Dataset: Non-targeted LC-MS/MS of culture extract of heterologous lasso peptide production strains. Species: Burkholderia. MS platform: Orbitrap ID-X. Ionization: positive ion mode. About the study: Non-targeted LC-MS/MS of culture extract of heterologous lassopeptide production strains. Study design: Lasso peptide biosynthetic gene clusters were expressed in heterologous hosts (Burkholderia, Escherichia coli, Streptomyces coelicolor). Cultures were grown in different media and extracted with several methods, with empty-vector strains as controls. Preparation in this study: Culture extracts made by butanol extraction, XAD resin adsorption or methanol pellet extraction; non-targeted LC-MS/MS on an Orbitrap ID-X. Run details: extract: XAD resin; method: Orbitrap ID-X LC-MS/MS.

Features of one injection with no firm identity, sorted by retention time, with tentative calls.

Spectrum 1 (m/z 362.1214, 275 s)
70.065 32 C4H8N+
72.081 39 C4H10N+
81.033 19 C5H5O+
86.060 13 C4H8NO+
98.060 100 C5H8NO+
99.092 14
120.081 92 C8H10N+
127.087 35
166.086 20 C9H12NO2+
197.092 27
206.056 15 C9H11NaO4+•
258.075 99 C12H13NNaO4+
302.102 34 C16H16NO5+
362.122 16 C16H21NNaO7+ (precursor)
Best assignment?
Ion formula probably C16H21NNaO7+. This ion alone may not settle the call.

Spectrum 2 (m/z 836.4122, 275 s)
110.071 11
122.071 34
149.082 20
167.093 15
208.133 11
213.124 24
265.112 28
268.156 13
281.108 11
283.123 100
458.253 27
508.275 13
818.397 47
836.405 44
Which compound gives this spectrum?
Fragments with one fitting formula: 167.093 C7H11N4O+, 149.082 C7H9N4+, 122.071 C6H8N3+, 110.071 C5H8N3+.

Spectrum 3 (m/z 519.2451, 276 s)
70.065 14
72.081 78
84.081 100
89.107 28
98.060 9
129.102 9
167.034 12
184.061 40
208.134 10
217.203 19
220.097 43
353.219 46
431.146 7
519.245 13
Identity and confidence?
Fragments with one fitting formula: 129.102 C6H13N2O+, 98.060 C5H8NO+, 89.107 C4H13N2+, 84.081 C5H10N+, 72.081 C4H10N+, 70.065 C4H8N+. Possible markers: 84.081 (lysine or pipecolate immonium).

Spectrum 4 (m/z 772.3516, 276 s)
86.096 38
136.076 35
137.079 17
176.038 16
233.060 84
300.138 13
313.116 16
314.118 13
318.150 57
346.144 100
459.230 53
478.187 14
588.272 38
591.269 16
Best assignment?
Fragments with one fitting formula: 136.076 C8H10NO+, 86.096 C5H12N+. Possible markers: 136.076 (tyrosine immonium), 86.096 (leucine or isoleucine immonium).

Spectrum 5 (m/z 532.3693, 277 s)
72.081 57
84.081 23
86.097 14
87.045 10 C4H7O2+
89.060 100 C4H9O2+
89.108 19
90.063 19
98.061 12
124.088 17
133.087 56
134.090 21
417.101 42
445.095 12
515.187 10
What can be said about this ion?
Ion formula probably C24H54NO11+.

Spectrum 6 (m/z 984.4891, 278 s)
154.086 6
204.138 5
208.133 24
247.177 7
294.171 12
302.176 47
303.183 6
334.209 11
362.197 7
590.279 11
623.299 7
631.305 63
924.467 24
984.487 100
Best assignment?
Losses from the precursor: C2H4O2 to 924.467.

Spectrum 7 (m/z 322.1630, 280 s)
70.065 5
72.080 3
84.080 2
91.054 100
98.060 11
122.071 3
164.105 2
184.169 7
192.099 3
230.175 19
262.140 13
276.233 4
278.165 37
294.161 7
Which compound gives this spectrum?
Losses from the precursor: C2H4O2 to 262.140. Fragments with one fitting formula: 91.054 C7H7+. Possible markers: 91.054 (benzyl or tropylium).

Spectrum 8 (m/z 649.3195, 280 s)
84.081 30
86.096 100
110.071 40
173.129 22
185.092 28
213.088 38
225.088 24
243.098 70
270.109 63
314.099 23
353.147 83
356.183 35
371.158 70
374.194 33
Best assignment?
Fragments with one fitting formula: 173.129 C8H17N2O2+, 110.071 C5H8N3+, 86.096 C5H12N+, 84.081 C5H10N+. Possible markers: 110.071 (histidine immonium), 86.096 (leucine or isoleucine immonium), 84.081 (lysine or pipecolate immonium).

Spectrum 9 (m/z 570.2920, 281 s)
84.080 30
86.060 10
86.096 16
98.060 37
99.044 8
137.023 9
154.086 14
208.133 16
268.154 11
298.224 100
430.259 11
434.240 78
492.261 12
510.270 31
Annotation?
Losses from the precursor: C2H4O2 to 510.270. Fragments with one fitting formula: 86.096 C5H12N+, 86.060 C4H8NO+, 84.080 C5H10N+. Possible markers: 86.096 (leucine or isoleucine immonium), 84.080 (lysine or pipecolate immonium).

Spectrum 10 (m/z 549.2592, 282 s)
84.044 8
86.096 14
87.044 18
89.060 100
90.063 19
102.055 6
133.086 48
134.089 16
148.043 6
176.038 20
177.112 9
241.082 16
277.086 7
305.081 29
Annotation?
Fragments with one fitting formula: 102.055 C4H8NO2+, 89.060 C4H9O2+, 87.044 C4H7O2+, 86.096 C5H12N+, 84.044 C4H6NO+. Possible markers: 89.060 (polyethylene glycol unit).

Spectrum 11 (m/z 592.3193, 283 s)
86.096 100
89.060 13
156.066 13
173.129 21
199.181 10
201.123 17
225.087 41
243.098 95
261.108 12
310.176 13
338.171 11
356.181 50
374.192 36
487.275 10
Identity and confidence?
Fragments with one fitting formula: 173.129 C8H17N2O2+, 156.066 C7H10NO3+, 89.060 C4H9O2+, 86.096 C5H12N+. Possible markers: 86.096 (leucine or isoleucine immonium).

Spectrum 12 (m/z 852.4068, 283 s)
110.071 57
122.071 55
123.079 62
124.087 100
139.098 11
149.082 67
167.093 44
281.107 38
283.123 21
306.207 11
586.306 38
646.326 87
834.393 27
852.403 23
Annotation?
Losses from the precursor: H2O to 834.393. Fragments with one fitting formula: 167.093 C7H11N4O+, 149.082 C7H9N4+, 139.098 C6H11N4+, 124.087 C6H10N3+, 122.071 C6H8N3+, 110.071 C5H8N3+. Possible markers: 110.071 (histidine immonium).

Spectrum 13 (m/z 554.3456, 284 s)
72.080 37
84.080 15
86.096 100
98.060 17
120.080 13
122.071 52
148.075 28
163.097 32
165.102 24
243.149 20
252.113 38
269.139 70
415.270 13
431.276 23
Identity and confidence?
Fragments with one fitting formula: 122.071 C6H8N3+, 120.080 C8H10N+, 86.096 C5H12N+, 84.080 C5H10N+, 72.080 C4H10N+. Possible markers: 86.096 (leucine or isoleucine immonium), 84.080 (lysine or pipecolate immonium). Tentative formulas, best first: C29H44N7O4+ (score 0.10, explains 97%).

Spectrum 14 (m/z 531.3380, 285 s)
72.080 16
84.080 3
87.044 18 C4H7O2+
89.059 100 C4H9O2+
89.107 6
131.070 3
133.086 49
177.112 8 C8H17O4+
314.996 5
332.022 6
397.086 7
415.096 19
443.091 5
513.180 6
What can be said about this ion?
Ion C24H51O12+, likely [M+H]+ of C24H50O12; structure open. Likely class: Organooxygen compounds.

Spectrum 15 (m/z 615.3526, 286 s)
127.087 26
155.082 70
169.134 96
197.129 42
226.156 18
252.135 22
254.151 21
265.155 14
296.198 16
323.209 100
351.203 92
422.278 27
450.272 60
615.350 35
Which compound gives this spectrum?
Fragments with one fitting formula: 169.134 C9H17N2O+, 155.082 C7H11N2O2+, 127.087 C6H11N2O+.

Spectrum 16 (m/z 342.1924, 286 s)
70.065 30 C4H8N+
97.064 11 C6H9O+
98.060 86 C5H8NO+
99.044 100 C5H7O2+
107.085 11 C8H11+
122.096 10 C8H12N+
124.112 35 C8H14N+
125.096 90 C8H13O+
142.122 41 C8H16NO+
150.091 27 C9H12NO+
222.149 21 C13H20NO2+
238.108 10 C12H16NO4+
240.160 12 C13H22NO3+
282.171 68 C15H24NO4+
Which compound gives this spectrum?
Ion C17H28NO6+, likely [M+H]+ of C17H27NO6; structure open.

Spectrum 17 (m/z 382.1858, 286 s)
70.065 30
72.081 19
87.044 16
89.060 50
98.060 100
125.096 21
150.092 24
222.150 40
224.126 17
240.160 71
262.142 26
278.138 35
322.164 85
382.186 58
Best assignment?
Losses from the precursor: C2H4O2 to 322.164. Tentative formulas, best first: C19H28NO7+ (score 0.50, explains 100%). If C19H28NO7+: peaks explained: 322.164 C17H24NO5+, 278.138 C15H20NO4+, 240.160 C13H22NO3+, 222.150 C13H20NO2+, 150.092 C9H12NO+, 125.096 C8H13O+, 89.060 C4H9O2+, 87.044 C4H7O2+.

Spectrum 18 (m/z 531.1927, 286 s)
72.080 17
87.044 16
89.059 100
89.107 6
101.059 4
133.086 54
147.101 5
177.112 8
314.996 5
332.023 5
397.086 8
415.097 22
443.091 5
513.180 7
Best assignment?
Fragments with one fitting formula: 89.107 C4H13N2+, 89.059 C4H9O2+, 87.044 C4H7O2+, 72.080 C4H10N+. Possible markers: 89.059 (polyethylene glycol unit).

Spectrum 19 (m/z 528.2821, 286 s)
72.081 31 C4H10N+
74.060 20 C3H8NO+
83.049 22 C5H7O+
86.096 19 C5H12N+
98.060 58 C5H8NO+
99.044 32 C5H7O2+
110.096 24 C7H12N+
128.107 34 C7H14NO+
154.123 20 C9H16NO+
208.133 27 C12H18NO2+
252.160 100 C14H22NO3+
253.167 29 C14H23NO3+•
270.171 44
296.187 15
Which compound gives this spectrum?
Ion formula probably C27H38N5O6+. This ion alone may not settle the call.

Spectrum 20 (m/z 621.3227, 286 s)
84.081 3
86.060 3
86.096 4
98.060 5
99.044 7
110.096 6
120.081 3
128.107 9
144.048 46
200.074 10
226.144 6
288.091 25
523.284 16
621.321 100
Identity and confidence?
Fragments with one fitting formula: 120.081 C8H10N+, 110.096 C7H12N+, 98.060 C5H8NO+, 86.096 C5H12N+, 86.060 C4H8NO+, 84.081 C5H10N+.

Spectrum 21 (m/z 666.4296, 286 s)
87.044 23 C4H7O2+
89.060 100 C4H9O2+
103.075 1
117.091 2
131.070 5 C6H11O3+
133.086 60
147.102 2
175.097 4
177.112 10 C8H17O4+
208.134 2
221.139 3
265.165 1
503.307 1
649.404 2
Which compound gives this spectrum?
Ion C29H64NO15+, likely [M+NH4]+ of C29H60O15; structure open. Likely class: Organooxygen compounds.
Candidates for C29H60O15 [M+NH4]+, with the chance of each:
- COCCOCCOCCOCCOCCOCCOCCOCCOCCOCCOCCOCCOCCOCCO: 0.16
- OCCOCCOCCOCCOCCOCCOCCCOCCOCCOCCOCCOCCOCCOCCO (in silico): 0.06
- something else: 0.78

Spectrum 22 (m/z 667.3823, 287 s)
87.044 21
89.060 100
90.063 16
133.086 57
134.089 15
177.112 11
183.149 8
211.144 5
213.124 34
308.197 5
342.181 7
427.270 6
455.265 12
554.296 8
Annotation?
Fragments with one fitting formula: 89.060 C4H9O2+, 87.044 C4H7O2+. Possible markers: 89.060 (polyethylene glycol unit).

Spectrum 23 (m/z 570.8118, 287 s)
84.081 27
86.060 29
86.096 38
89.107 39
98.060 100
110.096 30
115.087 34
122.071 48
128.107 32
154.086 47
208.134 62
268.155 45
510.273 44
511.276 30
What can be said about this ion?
Fragments with one fitting formula: 154.086 C8H12NO2+, 128.107 C7H14NO+, 122.071 C6H8N3+, 115.087 C5H11N2O+, 110.096 C7H12N+, 98.060 C5H8NO+, 89.107 C4H13N2+, 86.096 C5H12N+, 86.060 C4H8NO+, 84.081 C5H10N+. Possible markers: 86.096 (leucine or isoleucine immonium), 84.081 (lysine or pipecolate immonium).

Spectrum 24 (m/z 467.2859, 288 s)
70.065 28 C4H8N+
72.081 93 C4H10N+
86.060 33 C4H8NO+
86.096 27 C5H12N+
89.107 12 C4H13N2+
98.060 18 C5H8NO+
150.055 16 C8H8NO2+
159.092 20 C10H11N2+
166.050 14 C8H8NO3+
223.072 18
241.117 44 C9H18N2NaO4+
324.136 19
354.202 100
467.286 60 C21H40N4NaO6+ (precursor)
Annotation?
Ion C21H40N4NaO6+, likely [M+Na]+ of C21H40N4O6; structure open. This ion alone may not settle the call.

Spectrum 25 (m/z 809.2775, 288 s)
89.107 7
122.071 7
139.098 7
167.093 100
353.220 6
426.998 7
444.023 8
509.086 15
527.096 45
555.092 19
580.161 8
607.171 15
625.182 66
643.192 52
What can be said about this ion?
Fragments with one fitting formula: 167.093 C7H11N4O+, 139.098 C6H11N4+, 122.071 C6H8N3+, 89.107 C4H13N2+.

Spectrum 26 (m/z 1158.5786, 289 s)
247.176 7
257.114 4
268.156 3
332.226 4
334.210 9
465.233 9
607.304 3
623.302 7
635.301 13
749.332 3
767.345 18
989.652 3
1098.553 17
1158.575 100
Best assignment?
Losses from the precursor: C2H4O2 to 1098.553.

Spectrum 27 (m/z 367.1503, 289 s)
61.028 16 C2H5O2+
86.096 23 C5H12N+
99.092 20 C5H11N2+
147.092 100 C9H11N2+
159.092 53 C10H11N2+
173.071 14 C10H9N2O+
173.107 69 C11H13N2+
175.087 58 C10H11N2O+
185.108 19 C12H13N2+
189.102 17 C11H13N2O+
217.097 19 C12H13N2O2+
219.077 24 C11H11N2O3+
291.134 24 C15H19N2O4+
335.123 17 C16H19N2O6+
Identity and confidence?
Ion formula probably C17H23N2O7+.

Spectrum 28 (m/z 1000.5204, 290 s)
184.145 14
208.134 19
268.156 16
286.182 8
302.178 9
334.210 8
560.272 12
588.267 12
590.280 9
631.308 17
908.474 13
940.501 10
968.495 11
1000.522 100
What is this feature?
Losses from the precursor: CH4O to 968.495, C2H4O2 to 940.501.

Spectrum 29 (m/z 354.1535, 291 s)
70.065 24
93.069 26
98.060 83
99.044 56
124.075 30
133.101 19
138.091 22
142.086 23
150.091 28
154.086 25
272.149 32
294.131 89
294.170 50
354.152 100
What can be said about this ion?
Losses from the precursor: C2H4O2 to 294.131. Fragments with one fitting formula: 93.069 C7H9+, 70.065 C4H8N+. Possible markers: 70.065 (proline immonium). Tentative formulas, best first: C21H24NO2S+ (score 0.11, explains 84%).
